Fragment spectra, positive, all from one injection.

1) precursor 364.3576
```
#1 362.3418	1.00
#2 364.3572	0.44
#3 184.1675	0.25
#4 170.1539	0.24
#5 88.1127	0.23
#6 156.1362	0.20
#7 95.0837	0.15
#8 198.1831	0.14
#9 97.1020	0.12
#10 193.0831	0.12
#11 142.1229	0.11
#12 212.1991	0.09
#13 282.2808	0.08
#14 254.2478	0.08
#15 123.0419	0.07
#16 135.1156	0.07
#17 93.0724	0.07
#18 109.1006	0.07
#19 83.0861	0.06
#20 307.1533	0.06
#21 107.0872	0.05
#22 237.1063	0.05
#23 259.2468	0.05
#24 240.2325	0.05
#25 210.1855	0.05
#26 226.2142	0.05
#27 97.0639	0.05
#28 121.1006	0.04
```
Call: Composition C24H46NO+; not identified further. Retention 9.5 min.

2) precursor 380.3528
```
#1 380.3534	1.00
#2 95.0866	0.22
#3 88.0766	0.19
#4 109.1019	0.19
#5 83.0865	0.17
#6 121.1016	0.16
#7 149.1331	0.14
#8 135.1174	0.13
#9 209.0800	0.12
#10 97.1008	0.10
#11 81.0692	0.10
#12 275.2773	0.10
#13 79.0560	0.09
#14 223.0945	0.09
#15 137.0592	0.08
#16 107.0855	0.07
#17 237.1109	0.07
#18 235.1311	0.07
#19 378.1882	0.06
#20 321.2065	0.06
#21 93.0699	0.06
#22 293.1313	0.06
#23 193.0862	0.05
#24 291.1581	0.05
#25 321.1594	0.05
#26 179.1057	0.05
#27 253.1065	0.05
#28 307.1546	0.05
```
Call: Composition C24H46NO2+; not identified further. Retention 9.5 min.

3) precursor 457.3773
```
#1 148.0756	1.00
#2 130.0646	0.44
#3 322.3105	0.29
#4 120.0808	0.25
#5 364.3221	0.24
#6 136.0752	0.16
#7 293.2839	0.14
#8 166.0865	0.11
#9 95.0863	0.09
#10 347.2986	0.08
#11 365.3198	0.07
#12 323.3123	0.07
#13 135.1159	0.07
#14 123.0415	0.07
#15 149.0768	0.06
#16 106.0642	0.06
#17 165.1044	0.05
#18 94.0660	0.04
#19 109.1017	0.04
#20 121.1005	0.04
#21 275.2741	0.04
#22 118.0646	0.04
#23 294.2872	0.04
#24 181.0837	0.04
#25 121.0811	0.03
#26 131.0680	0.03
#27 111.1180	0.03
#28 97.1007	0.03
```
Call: Fragments with one fitting formula: 166.0865 C9H12NO2+, 136.0752 C8H10NO+, 120.0808 C8H10N+. Often a marker: 136.0752 (tyrosine immonium), 120.0808 (phenylalanine immonium); isomers are possible. No confident formula. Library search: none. Retention 9.6 min.

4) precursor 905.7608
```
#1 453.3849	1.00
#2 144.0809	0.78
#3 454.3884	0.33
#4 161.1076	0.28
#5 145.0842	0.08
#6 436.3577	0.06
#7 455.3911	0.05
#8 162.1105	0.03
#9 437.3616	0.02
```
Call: Tentatively the lipid FA 20:1 amide of tryptamine (C30H48N2O, [2M+H]+). Another ion of the same compound would help confirm this. Confidence 0.58. Retention 9.7 min.
Assigned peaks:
  m/z 144.0809 C10H10N+
  m/z 161.1076 C10H13N2+
  m/z 436.3577 C30H46NO+
  m/z 453.3849 C30H49N2O+

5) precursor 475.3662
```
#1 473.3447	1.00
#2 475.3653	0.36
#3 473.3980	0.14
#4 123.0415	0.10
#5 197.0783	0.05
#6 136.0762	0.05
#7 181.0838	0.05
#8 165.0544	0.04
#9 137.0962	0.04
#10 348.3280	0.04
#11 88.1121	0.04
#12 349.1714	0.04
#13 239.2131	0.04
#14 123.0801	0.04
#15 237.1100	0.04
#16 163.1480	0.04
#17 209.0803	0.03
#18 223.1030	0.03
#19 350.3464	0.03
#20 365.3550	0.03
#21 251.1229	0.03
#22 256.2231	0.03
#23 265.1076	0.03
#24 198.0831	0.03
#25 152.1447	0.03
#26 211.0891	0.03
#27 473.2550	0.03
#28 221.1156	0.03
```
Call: Tentative composition C30H48N2NaO+. Another ion of the same compound would help confirm this. Much of the strong signal is not assigned to this ion. Retention 9.8 min.

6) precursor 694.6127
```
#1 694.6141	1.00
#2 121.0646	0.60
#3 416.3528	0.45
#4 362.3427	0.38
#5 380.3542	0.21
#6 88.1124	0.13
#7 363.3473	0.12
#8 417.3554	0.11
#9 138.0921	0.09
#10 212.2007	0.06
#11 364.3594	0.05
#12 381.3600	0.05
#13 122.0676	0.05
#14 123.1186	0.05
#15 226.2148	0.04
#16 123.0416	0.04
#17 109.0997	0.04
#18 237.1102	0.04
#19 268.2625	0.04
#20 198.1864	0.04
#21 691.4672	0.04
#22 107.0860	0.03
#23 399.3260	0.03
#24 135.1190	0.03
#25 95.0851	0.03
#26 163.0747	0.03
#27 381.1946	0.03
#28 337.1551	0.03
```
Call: Fragments with one fitting formula: 121.0646 C8H9O+, 107.0860 C8H11+, 88.1124 C5H14N+. No confident formula. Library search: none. Retention 9.8 min.

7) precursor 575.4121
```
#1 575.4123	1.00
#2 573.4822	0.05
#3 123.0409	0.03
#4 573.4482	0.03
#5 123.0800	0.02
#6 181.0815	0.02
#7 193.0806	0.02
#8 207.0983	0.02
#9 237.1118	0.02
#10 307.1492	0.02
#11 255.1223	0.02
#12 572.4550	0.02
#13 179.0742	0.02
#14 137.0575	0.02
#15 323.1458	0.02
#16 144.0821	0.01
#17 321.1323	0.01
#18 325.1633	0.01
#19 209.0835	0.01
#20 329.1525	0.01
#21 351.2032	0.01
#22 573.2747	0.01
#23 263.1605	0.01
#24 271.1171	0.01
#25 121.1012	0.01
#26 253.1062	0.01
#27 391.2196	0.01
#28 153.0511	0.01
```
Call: Fragments with one fitting formula: 123.0800 C8H11O+, 121.1012 C9H13+. No confident formula. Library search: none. Retention 9.9 min.

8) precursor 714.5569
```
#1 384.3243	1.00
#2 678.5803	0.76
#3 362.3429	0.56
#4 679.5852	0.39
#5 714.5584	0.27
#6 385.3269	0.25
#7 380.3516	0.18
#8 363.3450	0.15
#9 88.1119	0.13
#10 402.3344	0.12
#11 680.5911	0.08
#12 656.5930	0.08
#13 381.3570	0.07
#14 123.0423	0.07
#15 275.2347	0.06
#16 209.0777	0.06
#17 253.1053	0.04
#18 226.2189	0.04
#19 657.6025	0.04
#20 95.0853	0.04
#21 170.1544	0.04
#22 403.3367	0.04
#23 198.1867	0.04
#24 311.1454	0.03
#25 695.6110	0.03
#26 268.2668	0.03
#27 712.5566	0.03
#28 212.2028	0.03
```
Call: Mass differences fit HCl to 678.5803. Fragments with one fitting formula: 88.1119 C5H14N+. No confident formula. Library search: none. Retention 10.0 min.

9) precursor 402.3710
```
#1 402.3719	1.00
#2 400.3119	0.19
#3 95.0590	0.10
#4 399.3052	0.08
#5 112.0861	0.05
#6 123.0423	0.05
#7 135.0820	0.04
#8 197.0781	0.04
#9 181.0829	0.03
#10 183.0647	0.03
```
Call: Composition C25H49NNaO+; not identified further. Another ion of the same compound would help confirm this. Retention 10.1 min.

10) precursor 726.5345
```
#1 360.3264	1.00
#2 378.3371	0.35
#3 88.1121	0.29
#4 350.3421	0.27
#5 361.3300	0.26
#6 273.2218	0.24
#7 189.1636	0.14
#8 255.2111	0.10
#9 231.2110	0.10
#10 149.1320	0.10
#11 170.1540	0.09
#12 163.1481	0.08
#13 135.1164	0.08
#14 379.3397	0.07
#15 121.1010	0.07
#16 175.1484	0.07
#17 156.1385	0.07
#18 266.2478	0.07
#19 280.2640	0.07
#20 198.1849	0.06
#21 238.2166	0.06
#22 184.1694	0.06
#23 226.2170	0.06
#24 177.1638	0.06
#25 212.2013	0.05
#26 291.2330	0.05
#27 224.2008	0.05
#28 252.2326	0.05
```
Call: Fragments with one fitting formula: 170.1540 C10H20NO+, 163.1481 C12H19+, 156.1385 C9H18NO+, 135.1164 C10H15+, 121.1010 C9H13+, 88.1121 C5H14N+. No confident formula. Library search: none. Retention 10.2 min.

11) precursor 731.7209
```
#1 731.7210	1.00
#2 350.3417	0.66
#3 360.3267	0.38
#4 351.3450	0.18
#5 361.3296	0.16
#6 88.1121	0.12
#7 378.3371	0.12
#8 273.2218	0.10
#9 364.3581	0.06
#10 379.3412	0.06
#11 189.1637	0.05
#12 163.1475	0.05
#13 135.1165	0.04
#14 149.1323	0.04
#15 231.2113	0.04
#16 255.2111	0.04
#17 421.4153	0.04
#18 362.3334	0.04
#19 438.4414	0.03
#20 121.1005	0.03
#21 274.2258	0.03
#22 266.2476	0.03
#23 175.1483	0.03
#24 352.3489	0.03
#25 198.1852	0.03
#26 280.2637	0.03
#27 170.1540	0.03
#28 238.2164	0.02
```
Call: Fragments with one fitting formula: 149.1323 C11H17+, 135.1165 C10H15+, 88.1121 C5H14N+. No confident formula. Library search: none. Retention 10.2 min.

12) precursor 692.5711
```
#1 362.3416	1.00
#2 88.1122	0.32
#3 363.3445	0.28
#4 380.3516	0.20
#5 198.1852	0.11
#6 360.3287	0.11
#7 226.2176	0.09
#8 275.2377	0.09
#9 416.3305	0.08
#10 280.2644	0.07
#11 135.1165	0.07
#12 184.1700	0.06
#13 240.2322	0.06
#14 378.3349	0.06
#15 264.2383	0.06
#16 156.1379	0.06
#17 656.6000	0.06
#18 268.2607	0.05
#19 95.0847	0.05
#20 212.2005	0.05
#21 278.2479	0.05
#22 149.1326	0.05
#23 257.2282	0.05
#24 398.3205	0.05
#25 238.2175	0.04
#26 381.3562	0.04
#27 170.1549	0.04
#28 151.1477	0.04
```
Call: Fragments with one fitting formula: 156.1379 C9H18NO+, 149.1326 C11H17+, 135.1165 C10H15+, 88.1122 C5H14N+. No confident formula. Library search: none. Retention 10.2 min.

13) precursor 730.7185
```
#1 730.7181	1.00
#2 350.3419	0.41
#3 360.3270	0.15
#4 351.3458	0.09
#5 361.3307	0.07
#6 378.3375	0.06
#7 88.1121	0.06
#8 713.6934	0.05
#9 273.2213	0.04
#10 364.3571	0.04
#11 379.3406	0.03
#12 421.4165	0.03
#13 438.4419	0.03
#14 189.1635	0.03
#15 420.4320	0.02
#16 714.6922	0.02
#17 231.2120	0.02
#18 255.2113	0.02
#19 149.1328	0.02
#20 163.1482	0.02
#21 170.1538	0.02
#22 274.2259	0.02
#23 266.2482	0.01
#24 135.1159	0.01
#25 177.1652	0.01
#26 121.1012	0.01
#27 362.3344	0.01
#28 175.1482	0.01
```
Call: Ranked ion formulas (unconfirmed): C47H92N3O2+ (score 0.64, explains 76%). If right, neutral C47H91N3O2, [M+H]+. Under C47H92N3O2+: main product ions: 713.6934 C47H89N2O2+, 438.4419 C27H56N3O+, 421.4165 C27H53N2O+, 420.4320 C27H54N3+, 378.3375 C24H44NO2+, 364.3571 C24H46NO+, 360.3270 C24H42NO+, 350.3419 C23H44NO+, 273.2213 C19H29O+, 255.2113 C19H27+, 189.1635 C14H21+, 163.1482 C12H19+, 149.1328 C11H17+, 88.1121 C5H14N+. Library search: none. Retention 10.3 min.

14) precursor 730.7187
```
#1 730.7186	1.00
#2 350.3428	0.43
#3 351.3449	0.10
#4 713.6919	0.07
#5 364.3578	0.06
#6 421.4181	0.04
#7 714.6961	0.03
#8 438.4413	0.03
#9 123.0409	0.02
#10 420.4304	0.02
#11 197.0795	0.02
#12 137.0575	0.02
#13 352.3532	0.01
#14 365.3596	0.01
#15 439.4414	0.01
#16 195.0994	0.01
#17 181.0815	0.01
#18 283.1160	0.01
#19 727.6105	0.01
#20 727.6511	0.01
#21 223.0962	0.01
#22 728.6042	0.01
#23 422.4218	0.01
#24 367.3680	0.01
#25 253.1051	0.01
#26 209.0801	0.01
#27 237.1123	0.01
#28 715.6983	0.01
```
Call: Mass differences fit NH3 to 713.6919. Ranked ion formulas (unconfirmed): C47H92N3O2+ (score 0.78, explains 41%). Under C47H92N3O2+: assigned ions: 713.6919 C47H89N2O2+, 438.4413 C27H56N3O+, 420.4304 C27H54N3+, 364.3578 C24H46NO+, 350.3428 C23H44NO+. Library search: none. Retention 10.7 min.

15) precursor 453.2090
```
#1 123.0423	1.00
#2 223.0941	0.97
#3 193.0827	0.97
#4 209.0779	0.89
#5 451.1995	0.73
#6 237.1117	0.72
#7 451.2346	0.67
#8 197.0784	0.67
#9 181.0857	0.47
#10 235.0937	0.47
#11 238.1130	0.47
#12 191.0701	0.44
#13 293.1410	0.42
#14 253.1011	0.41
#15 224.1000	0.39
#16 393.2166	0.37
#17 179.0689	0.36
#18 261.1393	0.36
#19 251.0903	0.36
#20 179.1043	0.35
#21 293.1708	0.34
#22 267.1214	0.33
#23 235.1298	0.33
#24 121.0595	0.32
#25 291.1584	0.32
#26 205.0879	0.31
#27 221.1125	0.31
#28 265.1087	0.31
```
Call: Likely formula C21H34O9 ([M+Na]+, ion C21H34NaO9+). Confidence 0.73. Retention 12.0 min.
Assigned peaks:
  m/z 123.0423 C5H8NaO2+
  m/z 179.0689 C8H12NaO3+
  m/z 179.1043 C9H16NaO2+
  m/z 181.0857 C10H13O3+
  m/z 191.0701 C11H11O3+
  m/z 193.0827 C9H14NaO3+
  m/z 197.0784 C8H14NaO4+
  m/z 209.0779 C9H14NaO4+
  m/z 223.0941 C10H16NaO4+
  m/z 235.0937 C11H16NaO4+
  m/z 235.1298 C12H20NaO3+
  m/z 237.1117 C13H17O4+
  m/z 291.1584 C17H23O4+

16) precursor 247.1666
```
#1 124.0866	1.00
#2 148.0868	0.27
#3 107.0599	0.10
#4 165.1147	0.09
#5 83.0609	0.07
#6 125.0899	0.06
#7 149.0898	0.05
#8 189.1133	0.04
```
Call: Tentative composition C12H19N6+. Confidence 0.74. Retention 12.3 min.
Assigned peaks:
  m/z 83.0609 C4H7N2+
  m/z 107.0599 C6H7N2+
  m/z 124.0866 C6H10N3+
  m/z 148.0868 C8H10N3+

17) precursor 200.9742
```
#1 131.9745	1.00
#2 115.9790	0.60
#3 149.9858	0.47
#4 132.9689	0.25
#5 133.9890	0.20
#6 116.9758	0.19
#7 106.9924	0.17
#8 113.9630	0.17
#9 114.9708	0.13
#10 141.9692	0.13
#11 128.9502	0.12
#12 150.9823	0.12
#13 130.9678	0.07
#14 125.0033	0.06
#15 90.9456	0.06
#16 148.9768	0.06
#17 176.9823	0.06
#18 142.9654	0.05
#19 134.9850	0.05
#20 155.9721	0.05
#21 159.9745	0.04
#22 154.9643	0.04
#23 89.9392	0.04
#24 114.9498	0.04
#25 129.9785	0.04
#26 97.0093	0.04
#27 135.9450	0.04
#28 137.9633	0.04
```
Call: Likely inorganic or metal-containing ion. Confidence 0.80. Retention 12.5 min.

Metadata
MS platform: maXis
Preparation in this study: Fatty acids chemically coupled to amines; crude mixtures analysed by LC-MS/MS on a Bruker maXis Q-ToF in positive mode, Kinetex polar C18 column, water/acetonitrile with 0.1% formic acid gradient.
Sample: run type: standard; method: LC-MS/MS positive mode, maXis Q-ToF; material: synthetic N-acyl amide mixture from C20:1 fatty acid
Dataset: Synthetic mixtures of acyl amides
Repository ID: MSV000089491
